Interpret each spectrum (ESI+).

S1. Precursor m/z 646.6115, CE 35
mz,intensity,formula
87.0437,7,C4H7O2+
89.0593,28,
133.0855,18,
177.1117,7,
252.2682,8,C17H34N+
264.2680,100,C18H34N+
282.2785,14,C18H36NO+
610.5911,14,C42H76NO+ (2 H2O lost)
628.6021,35,C42H78NO2+ (H2O lost)
Assignment: Best ion formula, uncertain: C42H80NO3+. This spectrum alone may not be enough to confirm it. The spectrum may be mixed. Retention time: 404 s.

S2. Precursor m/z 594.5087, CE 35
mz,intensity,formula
81.0696,28,C6H9+
83.0853,17,C6H11+
85.1009,16,C6H13+
87.0438,18,C4H7O2+
89.0594,100,
90.0628,10,
91.0538,7,C7H7+
93.0696,13,C7H9+
95.0852,24,C7H11+
97.1008,19,C7H13+
99.0801,9,C6H11O+
107.0852,18,C8H11+
109.1009,20,C8H13+
117.0907,7,C6H13O2+
119.0852,8,C9H11+
121.1008,15,C9H13+
123.1165,8,C9H15+
125.0957,14,C8H13O+
133.0856,67,
134.0890,9,
135.1164,14,C10H15+
149.1321,10,C11H17+
155.1064,8,C9H15O2+
159.1168,8,C12H15+
161.1323,13,C12H17+
173.1171,7,C9H17O3+
177.1116,19,
189.1115,19,C9H17O4+
195.1371,12,C12H19O2+
221.1377,7,
241.1950,7,C18H25+
265.2522,19,C18H33O+
277.2157,77,C18H29O2+
295.2261,42,C18H31O3+
405.3732,9,
594.5032,14,precursor
Assignment: Likely formula C36H64O5 ([M+NH4]+, ion C36H68NO5+). The spectrum may be mixed. Retention time: 408 s.

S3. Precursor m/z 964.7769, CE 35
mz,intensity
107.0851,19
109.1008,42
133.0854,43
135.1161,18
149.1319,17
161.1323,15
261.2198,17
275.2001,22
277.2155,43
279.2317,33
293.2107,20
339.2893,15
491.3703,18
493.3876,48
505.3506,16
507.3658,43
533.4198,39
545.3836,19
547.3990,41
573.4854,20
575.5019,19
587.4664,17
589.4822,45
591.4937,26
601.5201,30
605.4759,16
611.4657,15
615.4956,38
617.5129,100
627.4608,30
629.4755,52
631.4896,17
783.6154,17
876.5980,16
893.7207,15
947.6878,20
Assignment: Fragments with one fitting formula: 161.1323 C12H17+, 149.1319 C11H17+, 135.1161 C10H15+, 133.0854 C6H13O3+, 109.1008 C8H13+, 107.0851 C8H11+. Commonly read as 133.0854 (polyethylene glycol unit), though other structures fit. Retention time: 403 s.

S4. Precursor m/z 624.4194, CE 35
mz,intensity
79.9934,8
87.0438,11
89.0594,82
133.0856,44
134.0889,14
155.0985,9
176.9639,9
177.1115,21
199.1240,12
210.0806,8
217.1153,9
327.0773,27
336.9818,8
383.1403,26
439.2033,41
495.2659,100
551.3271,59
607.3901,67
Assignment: Fragments with one fitting formula: 133.0856 C6H13O3+, 89.0594 C4H9O2+, 87.0438 C4H7O2+. Commonly read as 133.0856 (polyethylene glycol unit), 89.0594 (polyethylene glycol unit), though other structures fit. The spectrum may be mixed. Retention time: 407 s.

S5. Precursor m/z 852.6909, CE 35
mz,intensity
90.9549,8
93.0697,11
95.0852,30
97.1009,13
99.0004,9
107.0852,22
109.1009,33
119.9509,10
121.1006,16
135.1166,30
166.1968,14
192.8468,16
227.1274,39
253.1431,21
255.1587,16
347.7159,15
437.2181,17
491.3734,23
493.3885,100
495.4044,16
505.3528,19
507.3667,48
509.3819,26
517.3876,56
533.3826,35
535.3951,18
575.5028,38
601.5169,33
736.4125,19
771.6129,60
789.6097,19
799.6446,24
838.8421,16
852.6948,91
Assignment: Fragments with one fitting formula: 135.1166 C10H15+, 121.1006 C9H13+, 109.1009 C8H13+, 107.0852 C8H11+, 97.1009 C7H13+, 95.0852 C7H11+, 93.0697 C7H9+. Retention time: 408 s.

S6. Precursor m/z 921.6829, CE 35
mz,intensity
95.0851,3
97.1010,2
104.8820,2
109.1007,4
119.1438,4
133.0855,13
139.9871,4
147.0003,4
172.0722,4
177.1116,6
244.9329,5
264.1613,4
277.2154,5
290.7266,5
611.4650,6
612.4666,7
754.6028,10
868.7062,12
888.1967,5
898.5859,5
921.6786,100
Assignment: Fragments with one fitting formula: 133.0855 C6H13O3+, 109.1007 C8H13+, 97.1010 C7H13+, 95.0851 C7H11+. Commonly read as 133.0855 (polyethylene glycol unit), though other structures fit. Retention time: 407 s.

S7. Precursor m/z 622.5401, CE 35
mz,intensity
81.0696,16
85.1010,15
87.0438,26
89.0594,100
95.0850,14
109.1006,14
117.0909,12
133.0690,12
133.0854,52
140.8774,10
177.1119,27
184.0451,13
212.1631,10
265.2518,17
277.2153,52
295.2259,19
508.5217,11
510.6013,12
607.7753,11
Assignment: Fragments with one fitting formula: 133.0854 C6H13O3+, 117.0909 C6H13O2+, 109.1006 C8H13+, 95.0850 C7H11+, 89.0594 C4H9O2+, 87.0438 C4H7O2+, 85.1010 C6H13+, 81.0696 C6H9+. Commonly read as 133.0854 (polyethylene glycol unit), 89.0594 (polyethylene glycol unit), though other structures fit. The spectrum may be mixed. Retention time: 408 s.

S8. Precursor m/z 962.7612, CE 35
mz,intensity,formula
105.0696,21,C8H9+
107.0851,20,C8H11+
109.1008,33,C8H13+
121.1007,20,C9H13+
123.1163,22,C9H15+
131.0851,16,C10H11+
133.1007,26,C10H13+
135.1165,21,C10H15+
149.1321,21,C11H17+
151.1115,23,C10H15O+
259.2045,16,C18H27O+
261.2206,27,C18H29O+
275.1998,35,C18H27O2+
277.2157,100,C18H29O2+
293.2106,77,C18H29O3+
294.2133,15,
339.2887,25,C21H39O3+
351.2515,19,C21H35O4+
493.3877,41,C30H53O5+
505.3520,31,C30H49O6+
533.4186,25,C33H57O5+
545.3821,41,C33H53O6+
587.4656,19,C37H63O5+
589.4816,49,C37H65O5+
605.4776,31,C37H65O6+
613.4821,18,C39H65O5+
615.4964,60,C39H67O5+
617.5115,29,C39H69O5+
627.4601,36,
631.4919,38,C39H67O6+
643.4557,31,
645.4703,31,C39H65O7+
779.6162,29,
865.6917,19,C55H93O7+ (C2H11NO3 lost)
893.7171,31,
909.7098,19,
Assignment: Best ion formula, uncertain: C57H104NO10+. Retention time: 404 s.

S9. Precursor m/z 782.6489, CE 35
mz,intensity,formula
95.0852,18,C7H11+
109.1008,28,C8H13+
119.0852,5,C9H11+
123.1164,5,C9H15+
155.1063,6,C9H15O2+
169.1224,5,C10H17O2+
173.1170,5,C9H17O3+
184.0728,21,C9H12O4+•
213.1114,5,C11H17O4+
245.2261,5,C18H29+
263.2364,8,C18H31O+
279.2302,5,C18H31O2+
313.2741,7,
384.6752,5,
467.3727,100,C28H51O5+
469.3528,8,
491.3338,8,
491.3730,86,
509.3468,13,
572.1312,5,
575.5016,43,C37H67O4+
591.4974,11,C37H67O5+
616.9230,4,
635.6810,5,
747.5740,9,
Assignment: Best ion formula, uncertain: C46H88NO8+. Retention time: 407 s.

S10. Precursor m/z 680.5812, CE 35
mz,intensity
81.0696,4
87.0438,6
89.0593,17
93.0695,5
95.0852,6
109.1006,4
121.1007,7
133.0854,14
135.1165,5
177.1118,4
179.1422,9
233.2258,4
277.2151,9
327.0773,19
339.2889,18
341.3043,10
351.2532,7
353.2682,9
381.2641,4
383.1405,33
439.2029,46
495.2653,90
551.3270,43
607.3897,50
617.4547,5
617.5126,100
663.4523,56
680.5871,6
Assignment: Best ion formula, uncertain: C41H78NO6+. Retention time: 403 s.

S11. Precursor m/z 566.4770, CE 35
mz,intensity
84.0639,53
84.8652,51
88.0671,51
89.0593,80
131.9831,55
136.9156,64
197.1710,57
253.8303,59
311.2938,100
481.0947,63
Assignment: Best ion formula, uncertain: C34H64NO5+. This scan alone may not settle the call. Much of the strong signal is not assigned to this ion. Retention time: 404 s.

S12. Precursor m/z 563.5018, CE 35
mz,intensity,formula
73.0281,25,C3H5O2+
73.0646,6,C4H9O+
80.0541,4,
81.0695,9,C6H9+
83.0852,13,C6H11+
85.1009,7,C6H13+
87.0437,18,C4H7O2+
89.0594,100,
90.0627,5,
95.0853,18,C7H11+
97.1009,13,C7H13+
102.0673,5,
111.1169,6,C8H15+
124.0804,5,
133.0856,67,
137.1322,5,C10H17+
146.9125,4,
147.1163,4,C11H15+
175.0958,6,C8H15O4+
177.1117,31,
199.1247,5,
221.1378,11,
233.2647,4,
243.1506,6,
245.2256,9,C18H29+
263.2364,9,C18H31O+
283.1736,4,
315.8299,4,
327.2016,4,
359.0295,4,
384.6558,4,
435.7650,4,
492.2944,4,
547.8315,4,
563.5024,47,precursor
Assignment: Best ion formula, uncertain: C36H67O4+. The spectrum may be mixed. Retention time: 404 s.

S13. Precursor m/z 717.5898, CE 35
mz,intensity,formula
86.0968,7,C5H12N+
125.0004,7,C2H6O4P+
184.0743,100,C12H10NO+
185.0777,13,
Assignment: Tentatively the lipid SM 35:1;O2 (C40H82N2O6P, [M]+). Retention time: 406 s.

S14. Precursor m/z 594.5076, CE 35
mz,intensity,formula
79.0539,15,C6H7+
81.0696,38,C6H9+
83.0852,17,C6H11+
87.0439,13,C4H7O2+
89.0594,83,
90.0628,16,
91.0539,11,C7H7+
93.0695,24,C7H9+
95.0852,31,C7H11+
97.1008,17,C7H13+
105.0696,19,C8H9+
107.0852,23,C8H11+
109.1008,13,C8H13+
121.1009,19,C9H13+
123.1162,10,C9H15+
125.0958,19,C8H13O+
133.0855,56,
133.1007,17,C10H13+
135.1165,18,C10H15+
137.0959,10,C9H13O+
139.1114,19,C9H15O+
147.1165,10,C11H15+
149.1319,22,C11H17+
151.1114,14,C10H15O+
159.1165,16,C12H15+
161.1320,16,C12H17+
177.1116,24,
177.1272,19,C12H17O+
179.1421,11,C12H19O+
189.1117,16,C9H17O4+
195.1375,34,C12H19O2+
259.2048,14,C18H27O+
265.2520,13,C18H33O+
277.2156,100,C18H29O2+
295.2260,64,C18H31O3+
338.2361,16,
Assignment: Likely formula C36H64O5 ([M+NH4]+, ion C36H68NO5+). The spectrum may be mixed. Retention time: 405 s.

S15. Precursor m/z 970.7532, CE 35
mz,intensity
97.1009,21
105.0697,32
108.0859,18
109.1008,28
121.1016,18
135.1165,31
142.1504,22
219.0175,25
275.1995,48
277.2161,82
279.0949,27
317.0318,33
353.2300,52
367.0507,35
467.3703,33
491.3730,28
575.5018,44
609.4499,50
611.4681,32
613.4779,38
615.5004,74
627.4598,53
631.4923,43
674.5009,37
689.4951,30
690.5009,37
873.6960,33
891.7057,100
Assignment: Best ion formula, uncertain: C55H104NO12+. Retention time: 403 s.

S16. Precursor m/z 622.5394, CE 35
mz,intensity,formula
81.0696,44,C6H9+
83.0854,24,C6H11+
85.1011,19,C6H13+
87.0438,28,C4H7O2+
89.0567,14,
89.0594,93,
93.0697,25,C7H9+
95.0852,19,C7H11+
109.1011,17,C8H13+
121.1011,16,C9H13+
133.0857,52,
134.0889,18,
146.9741,14,
147.1166,14,C11H15+
149.1319,30,C11H17+
151.1111,16,C10H15O+
164.1981,14,
177.1119,28,
177.1274,36,C12H17O+
195.1378,40,C12H19O2+
199.1241,16,
265.2519,36,C18H33O+
271.1493,14,
277.2158,100,C18H29O2+
295.2269,58,C18H31O3+
334.9880,15,
340.2856,17,
344.1967,16,
405.3712,16,C27H49O2+
459.3818,45,
486.3722,16,
500.9016,16,
Assignment: Best ion formula, uncertain: C38H72NO5+. Retention time: 405 s.

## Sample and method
Instrument: Obitrap ID-X Tribrid
Sample metadata: run type: pooled QC; method: reversed-phase C18, positive ESI, lipidomics; material: Bone
Study: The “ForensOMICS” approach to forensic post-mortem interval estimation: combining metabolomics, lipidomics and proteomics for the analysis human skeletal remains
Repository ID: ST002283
